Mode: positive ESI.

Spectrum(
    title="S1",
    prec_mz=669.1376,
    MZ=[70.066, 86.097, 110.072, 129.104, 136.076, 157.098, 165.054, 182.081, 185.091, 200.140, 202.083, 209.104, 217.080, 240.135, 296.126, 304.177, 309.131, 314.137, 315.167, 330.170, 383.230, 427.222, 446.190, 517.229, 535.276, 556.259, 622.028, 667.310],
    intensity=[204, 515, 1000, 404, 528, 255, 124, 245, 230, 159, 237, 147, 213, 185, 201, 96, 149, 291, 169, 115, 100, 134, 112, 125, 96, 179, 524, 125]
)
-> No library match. No confident formula. Fragments with one fitting formula: 136.076 C8H10NO+, 110.072 C5H8N3+, 86.097 C5H12N+, 70.066 C4H8N+. Often a marker: 136.076 (tyrosine immonium), 110.072 (histidine immonium), 86.097 (leucine or isoleucine immonium); isomers are possible. Elutes at 4.3 min.

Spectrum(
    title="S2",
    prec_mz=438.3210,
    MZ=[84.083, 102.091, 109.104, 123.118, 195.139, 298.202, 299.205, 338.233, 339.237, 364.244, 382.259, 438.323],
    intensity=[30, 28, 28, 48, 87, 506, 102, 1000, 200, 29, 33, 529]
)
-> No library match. Ranked ion formulas (unconfirmed): C25H44NO5+ (score 0.50, explains 67%). If C25H44NO5+: main product ions: 338.233 C19H32NO4+, 298.202 C16H28NO4+, 195.139 C12H19O2+, 123.118 C9H15+. Elutes at 4.6 min.

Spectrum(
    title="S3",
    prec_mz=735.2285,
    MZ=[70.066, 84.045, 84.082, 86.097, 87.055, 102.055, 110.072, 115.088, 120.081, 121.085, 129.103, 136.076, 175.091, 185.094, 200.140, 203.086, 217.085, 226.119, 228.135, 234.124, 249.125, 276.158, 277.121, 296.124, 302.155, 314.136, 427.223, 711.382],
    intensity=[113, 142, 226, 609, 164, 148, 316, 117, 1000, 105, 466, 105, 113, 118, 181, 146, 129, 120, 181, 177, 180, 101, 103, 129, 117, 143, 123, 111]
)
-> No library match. No confident formula. Fragments with one fitting formula: 129.103 C6H13N2O+, 120.081 C8H10N+, 102.055 C4H8NO2+, 87.055 C3H7N2O+, 86.097 C5H12N+, 84.082 C5H10N+, 84.045 C4H6NO+. Often a marker: 120.081 (phenylalanine immonium), 86.097 (leucine or isoleucine immonium), 84.082 (lysine or pipecolate immonium); isomers are possible. Elutes at 4.8 min.

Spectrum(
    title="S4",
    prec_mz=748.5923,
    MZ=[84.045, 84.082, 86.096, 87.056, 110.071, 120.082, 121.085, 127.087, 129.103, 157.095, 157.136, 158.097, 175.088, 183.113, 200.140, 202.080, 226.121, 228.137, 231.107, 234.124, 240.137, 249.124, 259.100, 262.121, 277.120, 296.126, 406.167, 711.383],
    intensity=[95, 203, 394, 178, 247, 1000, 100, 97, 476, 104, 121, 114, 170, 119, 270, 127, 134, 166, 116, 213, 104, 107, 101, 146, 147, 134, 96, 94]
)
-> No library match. No confident formula. Fragments with one fitting formula: 158.097 C11H12N+, 129.103 C6H13N2O+, 127.087 C6H11N2O+, 120.082 C8H10N+, 110.071 C5H8N3+, 87.056 C3H7N2O+, 86.096 C5H12N+, 84.082 C5H10N+, 84.045 C4H6NO+. Often a marker: 120.082 (phenylalanine immonium), 110.071 (histidine immonium), 86.096 (leucine or isoleucine immonium); isomers are possible. Elutes at 4.8 min.

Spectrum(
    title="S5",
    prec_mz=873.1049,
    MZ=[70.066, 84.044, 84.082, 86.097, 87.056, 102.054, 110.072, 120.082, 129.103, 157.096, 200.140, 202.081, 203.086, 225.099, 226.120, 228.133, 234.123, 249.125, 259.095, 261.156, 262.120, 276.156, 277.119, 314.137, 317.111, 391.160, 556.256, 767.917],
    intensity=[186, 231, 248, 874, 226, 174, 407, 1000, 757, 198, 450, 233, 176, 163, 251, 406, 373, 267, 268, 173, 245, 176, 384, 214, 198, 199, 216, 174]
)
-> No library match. No confident formula. Fragments with one fitting formula: 129.103 C6H13N2O+, 120.082 C8H10N+, 87.056 C3H7N2O+, 86.097 C5H12N+, 84.082 C5H10N+. Often a marker: 120.082 (phenylalanine immonium), 86.097 (leucine or isoleucine immonium), 84.082 (lysine or pipecolate immonium); isomers are possible. Elutes at 4.8 min.

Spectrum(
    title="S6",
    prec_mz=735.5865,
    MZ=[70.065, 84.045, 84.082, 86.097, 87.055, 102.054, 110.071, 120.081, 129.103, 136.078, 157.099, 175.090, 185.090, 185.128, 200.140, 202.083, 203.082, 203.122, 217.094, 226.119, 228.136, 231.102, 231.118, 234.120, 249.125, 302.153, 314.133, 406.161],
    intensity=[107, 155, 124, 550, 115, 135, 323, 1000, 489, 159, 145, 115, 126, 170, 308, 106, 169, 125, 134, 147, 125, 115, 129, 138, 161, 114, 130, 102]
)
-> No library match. No confident formula. Fragments with one fitting formula: 129.103 C6H13N2O+, 120.081 C8H10N+, 110.071 C5H8N3+, 87.055 C3H7N2O+, 86.097 C5H12N+, 84.082 C5H10N+, 84.045 C4H6NO+, 70.065 C4H8N+. Often a marker: 120.081 (phenylalanine immonium), 110.071 (histidine immonium), 86.097 (leucine or isoleucine immonium); isomers are possible. Elutes at 4.8 min.

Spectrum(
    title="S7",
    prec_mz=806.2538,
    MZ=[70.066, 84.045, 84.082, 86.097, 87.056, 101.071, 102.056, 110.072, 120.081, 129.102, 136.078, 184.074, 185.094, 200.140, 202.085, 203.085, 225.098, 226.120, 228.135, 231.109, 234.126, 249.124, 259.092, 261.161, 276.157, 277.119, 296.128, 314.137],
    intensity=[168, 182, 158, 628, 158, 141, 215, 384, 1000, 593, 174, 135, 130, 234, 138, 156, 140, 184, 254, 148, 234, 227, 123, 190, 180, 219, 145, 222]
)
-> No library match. No confident formula. Fragments with one fitting formula: 120.081 C8H10N+, 102.056 C4H8NO2+, 101.071 C4H9N2O+, 87.056 C3H7N2O+, 86.097 C5H12N+, 84.082 C5H10N+, 84.045 C4H6NO+. Often a marker: 120.081 (phenylalanine immonium), 84.082 (lysine or pipecolate immonium), 84.045 (glutamate or glutamine fragment); isomers are possible. Elutes at 4.8 min.

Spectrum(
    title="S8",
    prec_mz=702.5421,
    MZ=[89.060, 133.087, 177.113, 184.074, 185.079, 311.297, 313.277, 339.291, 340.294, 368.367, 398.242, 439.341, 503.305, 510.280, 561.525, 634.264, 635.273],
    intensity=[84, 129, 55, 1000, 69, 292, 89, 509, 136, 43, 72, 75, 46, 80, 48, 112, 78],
    label=["", "", "", "C5H15NO4P+", "", "C20H39O2+", "", "C21H39O3+", "", "", "", "", "", "", "C37H69O3+", "", ""]
)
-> Ion formula C39H77NO7P+; adduct and structure open. This scan alone may not settle the call. Estimated probability 0.95. Elutes at 7.5 min.

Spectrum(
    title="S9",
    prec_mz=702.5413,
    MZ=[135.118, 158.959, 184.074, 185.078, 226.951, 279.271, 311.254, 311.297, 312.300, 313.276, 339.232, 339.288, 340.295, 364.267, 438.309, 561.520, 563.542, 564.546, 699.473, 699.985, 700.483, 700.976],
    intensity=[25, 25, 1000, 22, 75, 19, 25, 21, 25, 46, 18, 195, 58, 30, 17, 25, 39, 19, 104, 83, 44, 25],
    label=["", "", "C5H15NO4P+", "", "", "", "", "", "", "C19H37O3+", "", "", "", "", "", "", "", "", "", "", "", ""]
)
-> Ion formula C39H77NO7P+; adduct and structure open. This scan alone may not settle the call. Estimated probability 0.91. Elutes at 9.1 min.

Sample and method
Organism: Mus musculus
Mass spectrometer: impact
Preparation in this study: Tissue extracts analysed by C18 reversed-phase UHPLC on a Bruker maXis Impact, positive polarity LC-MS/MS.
Method: C18 RP-UHPLC positive maXis Impact
Treatment: Candida colonization
Material: cervix
Keywords: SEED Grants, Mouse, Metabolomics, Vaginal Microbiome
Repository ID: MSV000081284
